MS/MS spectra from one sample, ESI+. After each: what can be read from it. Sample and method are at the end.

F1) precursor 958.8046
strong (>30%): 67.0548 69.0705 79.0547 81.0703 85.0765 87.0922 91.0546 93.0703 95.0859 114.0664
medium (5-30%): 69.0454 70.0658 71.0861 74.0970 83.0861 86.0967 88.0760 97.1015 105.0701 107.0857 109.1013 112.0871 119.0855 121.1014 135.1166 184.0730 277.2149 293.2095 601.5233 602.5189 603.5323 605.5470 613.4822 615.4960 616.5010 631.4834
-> Small ions: 135.1166 C10H15+, 121.1014 C9H13+, 119.0855 C9H11+, 114.0664 C4H8N3O+, 112.0871 C5H10N3+, 109.1013 C8H13+, 107.0857 C8H11+, 105.0701 C8H9+, 97.1015 C7H13+, 95.0859 C7H11+, 93.0703 C7H9+, 91.0546 C7H7+, 88.0760 C4H10NO+, 87.0922 C4H11N2+, 86.0967 C5H12N+, 85.0765 C4H9N2+, 83.0861 C6H11+, 81.0703 C6H9+, 79.0547 C6H7+, 74.0970 C4H12N+, 71.0861 C5H11+, 70.0658 C4H8N+, 69.0705 C5H9+, 69.0454 C3H5N2+, 67.0548 C5H7+. Often a marker: 91.0546 (benzyl or tropylium), 70.0658 (proline immonium); isomers are possible. No formula scored well. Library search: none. RT = 5.3 min

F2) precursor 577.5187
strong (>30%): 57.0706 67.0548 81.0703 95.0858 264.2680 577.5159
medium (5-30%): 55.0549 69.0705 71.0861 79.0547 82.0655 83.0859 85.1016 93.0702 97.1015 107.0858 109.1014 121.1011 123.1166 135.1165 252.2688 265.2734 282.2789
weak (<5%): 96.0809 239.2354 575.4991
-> Small ions: 135.1165 C10H15+, 123.1166 C9H15+, 121.1011 C9H13+, 109.1014 C8H13+, 107.0858 C8H11+, 97.1015 C7H13+, 95.0858 C7H11+, 93.0702 C7H9+, 85.1016 C6H13+, 83.0859 C6H11+, 82.0655 C5H8N+, 81.0703 C6H9+, 79.0547 C6H7+, 71.0861 C5H11+, 69.0705 C5H9+, 67.0548 C5H7+, 57.0706 C4H9+, 55.0549 C4H7+. No formula scored well. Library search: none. RT = 5.3 min

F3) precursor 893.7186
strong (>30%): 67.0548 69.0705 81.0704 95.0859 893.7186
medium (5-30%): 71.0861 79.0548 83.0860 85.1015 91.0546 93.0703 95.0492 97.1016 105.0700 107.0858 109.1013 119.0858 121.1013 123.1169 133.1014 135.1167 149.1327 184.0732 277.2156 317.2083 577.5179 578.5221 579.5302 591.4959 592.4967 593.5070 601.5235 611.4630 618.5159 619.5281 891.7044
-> Small ions: 149.1327 C11H17+, 135.1167 C10H15+, 133.1014 C10H13+, 123.1169 C9H15+, 121.1013 C9H13+, 119.0858 C9H11+, 109.1013 C8H13+, 107.0858 C8H11+, 105.0700 C8H9+, 97.1016 C7H13+, 95.0859 C7H11+, 93.0703 C7H9+, 91.0546 C7H7+, 85.1015 C6H13+, 83.0860 C6H11+, 81.0704 C6H9+, 79.0548 C6H7+, 71.0861 C5H11+, 69.0705 C5H9+, 67.0548 C5H7+. Often a marker: 91.0546 (benzyl or tropylium); isomers are possible. No formula scored well. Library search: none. RT = 5.3 min

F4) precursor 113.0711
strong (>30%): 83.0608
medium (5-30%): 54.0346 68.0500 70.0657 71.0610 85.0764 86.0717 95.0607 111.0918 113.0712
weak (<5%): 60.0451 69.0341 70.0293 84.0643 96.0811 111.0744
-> Ion C5H9N2O+, likely [M+H]+ of C5H8N2O; structure open. (p = 0.75). RT = 5.3 min.
Fragment ions: 54.0346 = C3H4N+ (C2H5NO lost); 60.0451 = C2H6NO+ (C3H3N lost); 68.0500 = C4H6N+ (CH3NO lost); 69.0341 = C4H5O+ (CH4N2 lost); 70.0293 = C3H4NO+ (C2H5N lost); 70.0657 = C4H8N+ (HNCO lost); 71.0610 = C3H7N2+ (C2H2O lost); 83.0608 = C4H7N2+ (CH2O lost); 85.0764 = C4H9N2+ (CO lost); 95.0607 = C5H7N2+ (H2O lost); 113.0712 = precursor

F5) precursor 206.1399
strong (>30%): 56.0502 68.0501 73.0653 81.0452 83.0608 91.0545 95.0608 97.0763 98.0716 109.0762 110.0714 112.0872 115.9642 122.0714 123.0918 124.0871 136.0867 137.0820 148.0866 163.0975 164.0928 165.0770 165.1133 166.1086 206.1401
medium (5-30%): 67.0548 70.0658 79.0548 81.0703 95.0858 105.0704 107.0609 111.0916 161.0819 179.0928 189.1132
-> Tentative composition C10H16N5+. (p = 0.76). RT = 5.3 min.
Fragment ions: 56.0502 = C3H6N+; 67.0548 = C5H7+; 68.0501 = C4H6N+; 70.0658 = C4H8N+; 79.0548 = C6H7+; 81.0452 = C4H5N2+; 81.0703 = C6H9+; 83.0608 = C4H7N2+; 91.0545 = C7H7+; 95.0608 = C5H7N2+; 95.0858 = C7H11+; 97.0763 = C5H9N2+; 98.0716 = C4H8N3+; 107.0609 = C6H7N2+ (C4H9N3 lost); 109.0762 = C6H9N2+ (C4H7N3 lost); 110.0714 = C5H8N3+ (C5H8N2 lost); 111.0916 = C6H11N2+ (C4H5N3 lost); 112.0872 = C5H10N3+ (C5H6N2 lost); 122.0714 = C6H8N3+ (C4H8N2 lost); 123.0918 = C7H11N2+ (C3H5N3 lost); 124.0871 = C6H10N3+ (C4H6N2 lost); 136.0867 = C7H10N3+ (C3H6N2 lost); 137.0820 = C6H9N4+ (C4H7N lost); 148.0866 = C8H10N3+ (C2H6N2 lost); 161.0819 = C8H9N4+ (C2H7N lost); 163.0975 = C8H11N4+ (C2H5N lost); 164.0928 = C7H10N5+ (C3H6 lost); 165.1133 = C8H13N4+ (C2H3N lost); 166.1086 = C7H12N5+ (C3H4 lost); 189.1132 = C10H13N4+ (NH3 lost); 206.1401 = precursor

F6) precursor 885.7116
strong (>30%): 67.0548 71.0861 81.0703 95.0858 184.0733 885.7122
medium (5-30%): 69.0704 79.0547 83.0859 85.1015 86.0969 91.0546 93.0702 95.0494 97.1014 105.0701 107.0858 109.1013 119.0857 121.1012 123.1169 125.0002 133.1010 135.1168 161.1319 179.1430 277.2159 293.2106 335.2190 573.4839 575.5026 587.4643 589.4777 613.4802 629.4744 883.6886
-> Small ions: 135.1168 C10H15+, 133.1010 C10H13+, 123.1169 C9H15+, 121.1012 C9H13+, 119.0857 C9H11+, 109.1013 C8H13+, 107.0858 C8H11+, 105.0701 C8H9+, 97.1014 C7H13+, 95.0858 C7H11+, 95.0494 C6H7O+, 93.0702 C7H9+, 91.0546 C7H7+, 86.0969 C5H12N+, 85.1015 C6H13+, 83.0859 C6H11+, 81.0703 C6H9+, 79.0547 C6H7+, 71.0861 C5H11+, 69.0704 C5H9+, 67.0548 C5H7+. Often a marker: 91.0546 (benzyl or tropylium); isomers are possible. No formula scored well. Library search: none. RT = 5.4 min

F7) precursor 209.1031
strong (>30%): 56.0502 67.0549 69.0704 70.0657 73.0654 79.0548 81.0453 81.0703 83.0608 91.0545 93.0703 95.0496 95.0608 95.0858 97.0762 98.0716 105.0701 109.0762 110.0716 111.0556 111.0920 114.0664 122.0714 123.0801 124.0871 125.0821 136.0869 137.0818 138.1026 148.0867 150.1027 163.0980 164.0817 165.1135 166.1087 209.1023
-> Ion formula C9H13N4O2+; adduct and structure open. This scan alone may not settle the call. (p = 0.97). RT = 5.3 min.
Candidates for C9H14N4O3 [M+H-H2O]+, with the chance of each: 0.20 Carnosine, NCCC(=O)NC(Cc1cnc[nH]1)C(=O)O; 0.80 other
Fragment ions: 56.0502 = C3H6N+; 67.0549 = C5H7+; 69.0704 = C5H9+; 70.0657 = C4H8N+; 73.0654 = C4H9O+; 79.0548 = C6H7+; 81.0453 = C4H5N2+; 81.0703 = C6H9+; 83.0608 = C4H7N2+; 91.0545 = C7H7+; 93.0703 = C7H9+; 95.0496 = C6H7O+; 95.0608 = C5H7N2+; 95.0858 = C7H11+; 97.0762 = C5H9N2+; 98.0716 = C4H8N3+; 109.0762 = C6H9N2+; 110.0716 = C5H8N3+ (C4H5NO2 lost); 111.0556 = C5H7N2O+ (C4H6N2O lost); 111.0920 = C6H11N2+ (C3H2N2O2 lost); 114.0664 = C4H8N3O+ (C5H5NO lost); 122.0714 = C6H8N3+ (C3H5NO2 lost); 124.0871 = C6H10N3+ (C3H3NO2 lost); 125.0821 = C5H9N4+ (C4H4O2 lost); 136.0869 = C7H10N3+ (C2H3NO2 lost); 137.0818 = C6H9N4+ (C3H4O2 lost); 138.1026 = C7H12N3+ (C2HNO2 lost); 148.0867 = C8H10N3+ (CH3NO2 lost); 150.1027 = C8H12N3+ (CHNO2 lost); 163.0980 = C8H11N4+ (CH2O2 lost); 164.0817 = C8H10N3O+ (CH3NO lost); 165.1135 = C8H13N4+ (CO2 lost); 209.1023 = precursor

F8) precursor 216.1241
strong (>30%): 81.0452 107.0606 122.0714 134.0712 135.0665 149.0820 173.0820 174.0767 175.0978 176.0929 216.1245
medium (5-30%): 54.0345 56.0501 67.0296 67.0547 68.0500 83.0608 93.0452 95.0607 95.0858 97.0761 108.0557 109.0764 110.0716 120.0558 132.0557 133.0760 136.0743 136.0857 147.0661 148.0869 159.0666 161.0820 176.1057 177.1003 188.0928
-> Ion formula C11H14N5+; adduct and structure open. This scan alone may not settle the call. (p = 0.94). RT = 5.3 min.
Fragment ions: 54.0345 = C3H4N+; 56.0501 = C3H6N+; 67.0296 = C3H3N2+; 67.0547 = C5H7+; 68.0500 = C4H6N+; 81.0452 = C4H5N2+; 83.0608 = C4H7N2+; 93.0452 = C5H5N2+; 95.0607 = C5H7N2+; 95.0858 = C7H11+; 97.0761 = C5H9N2+; 107.0606 = C6H7N2+; 108.0557 = C5H6N3+; 109.0764 = C6H9N2+; 110.0716 = C5H8N3+; 120.0558 = C6H6N3+ (C5H8N2 lost); 122.0714 = C6H8N3+ (C5H6N2 lost); 132.0557 = C7H6N3+ (C4H8N2 lost); 133.0760 = C8H9N2+ (C3H5N3 lost); 134.0712 = C7H8N3+ (C4H6N2 lost); 135.0665 = C6H7N4+ (C5H7N lost); 147.0661 = C7H7N4+ (C4H7N lost); 148.0869 = C8H10N3+ (C3H4N2 lost); 149.0820 = C7H9N4+ (C4H5N lost); 159.0666 = C8H7N4+ (C3H7N lost); 161.0820 = C8H9N4+ (C3H5N lost); 173.0820 = C9H9N4+ (C2H5N lost); 175.0978 = C9H11N4+ (C2H3N lost); 176.0929 = C8H10N5+ (C3H4 lost); 176.1057 = C9H12N4+•; 188.0928 = C9H10N5+ (C2H4 lost); 216.1245 = precursor

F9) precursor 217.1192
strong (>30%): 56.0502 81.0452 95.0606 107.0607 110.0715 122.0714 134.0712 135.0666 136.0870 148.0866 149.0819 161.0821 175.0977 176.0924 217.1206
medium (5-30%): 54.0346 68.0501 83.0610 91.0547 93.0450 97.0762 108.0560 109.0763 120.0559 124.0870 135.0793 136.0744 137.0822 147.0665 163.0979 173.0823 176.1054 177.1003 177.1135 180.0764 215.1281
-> Tentative composition C10H13N6+. (p = 0.53). RT = 5.3 min.
Fragment ions: 54.0346 = C3H4N+; 56.0502 = C3H6N+; 68.0501 = C4H6N+; 81.0452 = C4H5N2+; 83.0610 = C4H7N2+; 93.0450 = C5H5N2+; 95.0606 = C5H7N2+; 97.0762 = C5H9N2+; 107.0607 = C6H7N2+; 108.0560 = C5H6N3+; 109.0763 = C6H9N2+; 110.0715 = C5H8N3+; 120.0559 = C6H6N3+ (C4H7N3 lost); 122.0714 = C6H8N3+ (C4H5N3 lost); 124.0870 = C6H10N3+ (C4H3N3 lost); 134.0712 = C7H8N3+ (C3H5N3 lost); 135.0666 = C6H7N4+ (C4H6N2 lost); 135.0793 = C7H9N3+•; 136.0870 = C7H10N3+ (C3H3N3 lost); 137.0822 = C6H9N4+ (C4H4N2 lost); 147.0665 = C7H7N4+ (C3H6N2 lost); 148.0866 = C8H10N3+ (C2H3N3 lost); 149.0819 = C7H9N4+ (C3H4N2 lost); 161.0821 = C8H9N4+ (C2H4N2 lost); 163.0979 = C8H11N4+ (C2H2N2 lost); 173.0823 = C9H9N4+ (CH4N2 lost); 175.0977 = C9H11N4+ (CH2N2 lost); 176.1054 = C9H12N4+•; 217.1206 = precursor

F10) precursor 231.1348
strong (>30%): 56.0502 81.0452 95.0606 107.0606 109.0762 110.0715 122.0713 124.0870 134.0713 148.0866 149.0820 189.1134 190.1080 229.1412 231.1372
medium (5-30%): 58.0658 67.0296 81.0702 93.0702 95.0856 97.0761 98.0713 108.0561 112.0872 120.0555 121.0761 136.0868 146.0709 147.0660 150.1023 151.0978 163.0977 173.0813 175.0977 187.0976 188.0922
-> Tentative composition C11H15N6+. This ion alone may not settle the call. (p = 0.89). RT = 5.3 min.
Fragment ions: 56.0502 = C3H6N+; 58.0658 = C3H8N+; 67.0296 = C3H3N2+; 81.0452 = C4H5N2+; 81.0702 = C6H9+; 93.0702 = C7H9+; 95.0606 = C5H7N2+; 95.0856 = C7H11+; 97.0761 = C5H9N2+; 98.0713 = C4H8N3+; 107.0606 = C6H7N2+; 108.0561 = C5H6N3+; 109.0762 = C6H9N2+; 110.0715 = C5H8N3+; 112.0872 = C5H10N3+; 120.0555 = C6H6N3+; 121.0761 = C7H9N2+; 122.0713 = C6H8N3+; 124.0870 = C6H10N3+; 134.0713 = C7H8N3+ (C4H7N3 lost); 136.0868 = C7H10N3+ (C4H5N3 lost); 146.0709 = C8H8N3+ (C3H7N3 lost); 147.0660 = C7H7N4+ (C4H8N2 lost); 148.0866 = C8H10N3+ (C3H5N3 lost); 149.0820 = C7H9N4+ (C4H6N2 lost); 150.1023 = C8H12N3+ (C3H3N3 lost); 151.0978 = C7H11N4+ (C4H4N2 lost); 163.0977 = C8H11N4+ (C3H4N2 lost); 175.0977 = C9H11N4+ (C2H4N2 lost); 187.0976 = C10H11N4+ (CH4N2 lost); 189.1134 = C10H13N4+ (CH2N2 lost); 231.1372 = precursor

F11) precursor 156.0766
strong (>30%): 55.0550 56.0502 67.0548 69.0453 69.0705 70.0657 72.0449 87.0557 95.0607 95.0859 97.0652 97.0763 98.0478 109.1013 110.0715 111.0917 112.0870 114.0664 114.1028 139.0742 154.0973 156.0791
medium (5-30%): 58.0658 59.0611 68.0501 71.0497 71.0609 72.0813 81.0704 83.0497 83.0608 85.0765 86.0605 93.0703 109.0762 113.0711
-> Ion C6H10N3O2+, likely [M+H]+ of C6H9N3O2; structure open. (p = 0.71). RT = 5.4 min.
Fragment ions: 55.0550 = C4H7+; 56.0502 = C3H6N+; 58.0658 = C3H8N+ (C3H2N2O2 lost); 59.0611 = C2H7N2+ (C4H3NO2 lost); 67.0548 = C5H7+ (CH3N3O2 lost); 68.0501 = C4H6N+ (C2H4N2O2 lost); 69.0453 = C3H5N2+ (C3H5NO2 lost); 69.0705 = C5H9+ (CHN3O2 lost); 70.0657 = C4H8N+ (C2H2N2O2 lost); 71.0609 = C3H7N2+ (C3H3NO2 lost); 72.0449 = C3H6NO+ (C3H4N2O lost); 72.0813 = C4H10N+ (C2N2O2 lost); 83.0497 = C5H7O+ (CH3N3O lost); 83.0608 = C4H7N2+ (C2H3NO2 lost); 85.0765 = C4H9N2+ (C2HNO2 lost); 86.0605 = C4H8NO+ (C2H2N2O lost); 87.0557 = C3H7N2O+ (C3H3NO lost); 95.0607 = C5H7N2+ (CH3NO2 lost); 97.0763 = C5H9N2+ (CHNO2 lost); 110.0715 = C5H8N3+ (CH2O2 lost); 112.0870 = C5H10N3+ (CO2 lost); 113.0711 = C5H9N2O+ (HNCO lost); 114.0664 = C4H8N3O+ (C2H2O lost); 139.0742 = C6H9N3O+•

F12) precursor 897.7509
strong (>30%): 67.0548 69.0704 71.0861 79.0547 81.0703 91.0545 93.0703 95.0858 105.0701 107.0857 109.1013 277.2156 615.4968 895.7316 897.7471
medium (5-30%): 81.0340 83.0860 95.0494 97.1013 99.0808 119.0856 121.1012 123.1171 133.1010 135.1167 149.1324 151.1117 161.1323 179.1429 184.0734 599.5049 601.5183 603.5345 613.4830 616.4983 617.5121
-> Small ions: 161.1323 C12H17+, 149.1324 C11H17+, 135.1167 C10H15+, 133.1010 C10H13+, 123.1171 C9H15+, 121.1012 C9H13+, 119.0856 C9H11+, 109.1013 C8H13+, 107.0857 C8H11+, 105.0701 C8H9+, 99.0808 C6H11O+, 97.1013 C7H13+, 95.0858 C7H11+, 95.0494 C6H7O+, 93.0703 C7H9+, 91.0545 C7H7+, 83.0860 C6H11+, 81.0703 C6H9+, 81.0340 C5H5O+, 79.0547 C6H7+, 71.0861 C5H11+, 69.0704 C5H9+, 67.0548 C5H7+. Often a marker: 91.0545 (benzyl or tropylium); isomers are possible. No formula scored well. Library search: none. RT = 5.3 min

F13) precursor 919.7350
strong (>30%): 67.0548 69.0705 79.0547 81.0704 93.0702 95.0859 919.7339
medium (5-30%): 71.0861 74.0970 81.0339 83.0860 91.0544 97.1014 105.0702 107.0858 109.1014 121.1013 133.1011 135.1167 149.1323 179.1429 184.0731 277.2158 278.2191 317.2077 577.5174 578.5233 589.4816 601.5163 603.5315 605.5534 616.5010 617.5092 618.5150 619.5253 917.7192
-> Small ions: 149.1323 C11H17+, 135.1167 C10H15+, 133.1011 C10H13+, 121.1013 C9H13+, 109.1014 C8H13+, 107.0858 C8H11+, 105.0702 C8H9+, 97.1014 C7H13+, 95.0859 C7H11+, 93.0702 C7H9+, 91.0544 C7H7+, 83.0860 C6H11+, 81.0704 C6H9+, 81.0339 C5H5O+, 79.0547 C6H7+, 74.0970 C4H12N+, 71.0861 C5H11+, 69.0705 C5H9+, 67.0548 C5H7+. Often a marker: 91.0544 (benzyl or tropylium); isomers are possible. No formula scored well. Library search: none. RT = 5.4 min

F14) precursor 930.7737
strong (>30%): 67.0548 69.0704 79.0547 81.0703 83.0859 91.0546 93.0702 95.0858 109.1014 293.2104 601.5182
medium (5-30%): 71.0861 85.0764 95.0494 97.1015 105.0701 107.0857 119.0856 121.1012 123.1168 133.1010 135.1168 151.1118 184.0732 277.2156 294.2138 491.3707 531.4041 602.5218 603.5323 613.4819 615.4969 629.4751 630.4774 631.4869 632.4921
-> Tentative composition C57H104NO8+. (p = 0.57). RT = 5.4 min.
Fragment ions: 67.0548 = C5H7+; 69.0704 = C5H9+; 71.0861 = C5H11+; 79.0547 = C6H7+; 81.0703 = C6H9+; 83.0859 = C6H11+; 91.0546 = C7H7+; 93.0702 = C7H9+; 95.0494 = C6H7O+; 95.0858 = C7H11+; 97.1015 = C7H13+; 105.0701 = C8H9+; 107.0857 = C8H11+; 109.1014 = C8H13+; 119.0856 = C9H11+; 121.1012 = C9H13+; 123.1168 = C9H15+; 133.1010 = C10H13+; 135.1168 = C10H15+; 151.1118 = C10H15O+; 491.3707 = C37H47+; 531.4041 = C33H55O5+; 601.5182 = C39H69O4+; 613.4819 = C39H65O5+; 630.4774 = C38H64NO6+; 632.4921 = C38H66NO6+

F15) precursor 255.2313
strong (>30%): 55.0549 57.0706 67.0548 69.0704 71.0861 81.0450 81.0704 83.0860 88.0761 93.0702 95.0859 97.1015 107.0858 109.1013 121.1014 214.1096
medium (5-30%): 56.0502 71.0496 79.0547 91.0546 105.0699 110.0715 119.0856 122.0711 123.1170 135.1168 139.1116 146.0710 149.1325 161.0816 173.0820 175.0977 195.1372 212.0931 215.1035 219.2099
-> Ion C16H31O2+, likely [M+H]+ of C16H30O2; structure open. (p = 0.70). RT = 5.4 min.
Fragment ions: 55.0549 = C4H7+; 57.0706 = C4H9+; 67.0548 = C5H7+; 69.0704 = C5H9+; 71.0496 = C4H7O+; 71.0861 = C5H11+; 79.0547 = C6H7+; 81.0704 = C6H9+; 83.0860 = C6H11+; 91.0546 = C7H7+; 93.0702 = C7H9+; 95.0859 = C7H11+; 97.1015 = C7H13+; 105.0699 = C8H9+; 107.0858 = C8H11+; 109.1013 = C8H13+; 119.0856 = C9H11+; 121.1014 = C9H13+; 123.1170 = C9H15+; 135.1168 = C10H15+; 139.1116 = C9H15O+

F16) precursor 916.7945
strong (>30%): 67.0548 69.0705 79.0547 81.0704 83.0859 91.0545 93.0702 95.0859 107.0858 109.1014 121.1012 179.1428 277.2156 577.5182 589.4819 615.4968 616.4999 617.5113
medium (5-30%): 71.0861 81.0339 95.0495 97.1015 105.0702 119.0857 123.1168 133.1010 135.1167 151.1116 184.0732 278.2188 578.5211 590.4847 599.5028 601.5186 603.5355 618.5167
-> Tentative composition C57H106NO7+. RT = 5.3 min.
Fragment ions: 67.0548 = C5H7+; 69.0705 = C5H9+; 71.0861 = C5H11+; 79.0547 = C6H7+; 81.0339 = C5H5O+; 81.0704 = C6H9+; 83.0859 = C6H11+; 91.0545 = C7H7+; 93.0702 = C7H9+; 95.0495 = C6H7O+; 95.0859 = C7H11+; 97.1015 = C7H13+; 105.0702 = C8H9+; 107.0858 = C8H11+; 109.1014 = C8H13+; 119.0857 = C9H11+; 121.1012 = C9H13+; 123.1168 = C9H15+; 133.1010 = C10H13+; 135.1167 = C10H15+; 151.1116 = C10H15O+; 179.1428 = C12H19O+; 184.0732 = C9H12O4+•; 577.5182 = C37H69O4+; 589.4819 = C37H65O5+; 599.5028 = C39H67O4+; 601.5186 = C39H69O4+; 603.5355 = C39H71O4+

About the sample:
Organism or sample type: Mus musculus
Instrument: Q Exactive
Study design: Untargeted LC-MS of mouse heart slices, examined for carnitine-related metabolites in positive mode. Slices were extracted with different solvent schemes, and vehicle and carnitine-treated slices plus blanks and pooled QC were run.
Run details: treatment: carnitine; extract: methanol-water (1:1); material: heart slices; latitude and longitude as deposited: 35.19 N, 97.44 W; method: C8 column, positive mode, Q Exactive
Study: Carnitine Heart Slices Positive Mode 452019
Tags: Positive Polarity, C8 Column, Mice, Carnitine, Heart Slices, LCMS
